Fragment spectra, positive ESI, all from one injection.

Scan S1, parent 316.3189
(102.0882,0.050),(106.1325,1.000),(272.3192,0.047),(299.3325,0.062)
Tentative composition C19H42NO2+. This scan alone may not settle the call. Much of the strong signal is not assigned to this ion. Retention time: 11.2 min.

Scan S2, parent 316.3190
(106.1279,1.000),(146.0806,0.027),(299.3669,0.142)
Tentative composition C19H42NO2+. This scan alone may not settle the call. Much of the strong signal is not assigned to this ion. Retention time: 11.2 min.

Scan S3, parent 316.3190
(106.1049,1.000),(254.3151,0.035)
Tentative composition C19H42NO2+. This scan alone may not settle the call. Much of the strong signal is not assigned to this ion. Retention time: 11.2 min.

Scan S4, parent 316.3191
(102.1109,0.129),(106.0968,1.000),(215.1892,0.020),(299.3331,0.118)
Tentative composition C19H42NO2+. This scan alone may not settle the call. Much of the strong signal is not assigned to this ion. Retention time: 11.2 min.

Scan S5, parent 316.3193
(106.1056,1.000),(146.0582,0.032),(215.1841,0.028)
Tentative composition C19H42NO2+. This scan alone may not settle the call. Much of the strong signal is not assigned to this ion. Retention time: 11.2 min.

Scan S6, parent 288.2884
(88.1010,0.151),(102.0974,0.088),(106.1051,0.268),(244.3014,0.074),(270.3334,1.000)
Tentative composition C17H38NO2+. This scan alone may not settle the call. Much of the strong signal is not assigned to this ion. Retention time: 11.3 min.

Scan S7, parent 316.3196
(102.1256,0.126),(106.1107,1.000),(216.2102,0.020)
Tentative composition C19H42NO2+. This scan alone may not settle the call. Much of the strong signal is not assigned to this ion. Retention time: 11.3 min.

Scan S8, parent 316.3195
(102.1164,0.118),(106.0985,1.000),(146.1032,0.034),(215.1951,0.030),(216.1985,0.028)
Tentative composition C19H42NO2+. This scan alone may not settle the call. Much of the strong signal is not assigned to this ion. Retention time: 11.3 min.

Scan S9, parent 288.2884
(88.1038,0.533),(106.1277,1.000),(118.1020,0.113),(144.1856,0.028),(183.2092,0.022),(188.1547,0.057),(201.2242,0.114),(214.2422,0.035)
Tentative composition C17H38NO2+. This scan alone may not settle the call. Much of the strong signal is not assigned to this ion. Retention time: 11.3 min.

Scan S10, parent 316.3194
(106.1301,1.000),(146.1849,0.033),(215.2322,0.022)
Tentative composition C19H42NO2+. This scan alone may not settle the call. Much of the strong signal is not assigned to this ion. Retention time: 11.3 min.

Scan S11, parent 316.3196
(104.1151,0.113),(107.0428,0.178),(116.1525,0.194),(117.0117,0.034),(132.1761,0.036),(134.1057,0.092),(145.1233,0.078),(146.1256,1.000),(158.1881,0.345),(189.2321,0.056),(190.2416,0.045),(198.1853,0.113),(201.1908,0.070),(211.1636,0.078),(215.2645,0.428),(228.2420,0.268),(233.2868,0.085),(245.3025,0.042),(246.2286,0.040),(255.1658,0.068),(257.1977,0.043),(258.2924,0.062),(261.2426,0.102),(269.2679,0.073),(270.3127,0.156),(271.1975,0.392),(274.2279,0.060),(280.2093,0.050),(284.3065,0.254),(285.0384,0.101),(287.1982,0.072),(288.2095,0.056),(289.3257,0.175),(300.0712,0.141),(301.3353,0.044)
Tentative composition C19H42NO2+. This scan alone may not settle the call. Much of the strong signal is not assigned to this ion. Retention time: 11.3 min.

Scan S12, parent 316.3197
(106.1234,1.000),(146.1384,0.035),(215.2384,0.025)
Tentative composition C19H42NO2+. This scan alone may not settle the call. Much of the strong signal is not assigned to this ion. Retention time: 11.3 min.

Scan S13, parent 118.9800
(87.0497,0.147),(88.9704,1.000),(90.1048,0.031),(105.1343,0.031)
Likely inorganic or metal-containing ion. This scan alone may not settle the call. Confidence 0.78. Retention time: 11.3 min.

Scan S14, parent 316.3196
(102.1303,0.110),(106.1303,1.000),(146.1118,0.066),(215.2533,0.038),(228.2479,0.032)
Tentative composition C19H42NO2+. This scan alone may not settle the call. Much of the strong signal is not assigned to this ion. Retention time: 11.3 min.

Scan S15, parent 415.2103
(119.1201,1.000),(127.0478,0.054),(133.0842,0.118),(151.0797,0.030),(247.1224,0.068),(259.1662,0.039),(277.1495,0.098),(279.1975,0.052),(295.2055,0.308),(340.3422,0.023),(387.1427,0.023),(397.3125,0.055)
Tentative composition C24H31O6+. This scan alone may not settle the call. Much of the strong signal is not assigned to this ion. Retention time: 11.3 min.

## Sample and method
Sample origin: Homo sapiens
MS platform: LTQ Orbitrap Velos (Thermo Scientific)
Study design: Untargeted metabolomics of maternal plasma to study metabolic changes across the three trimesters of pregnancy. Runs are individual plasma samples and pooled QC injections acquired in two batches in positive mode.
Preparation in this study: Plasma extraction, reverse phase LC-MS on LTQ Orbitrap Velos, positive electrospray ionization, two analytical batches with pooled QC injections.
This injection: material: maternal plasma
Title: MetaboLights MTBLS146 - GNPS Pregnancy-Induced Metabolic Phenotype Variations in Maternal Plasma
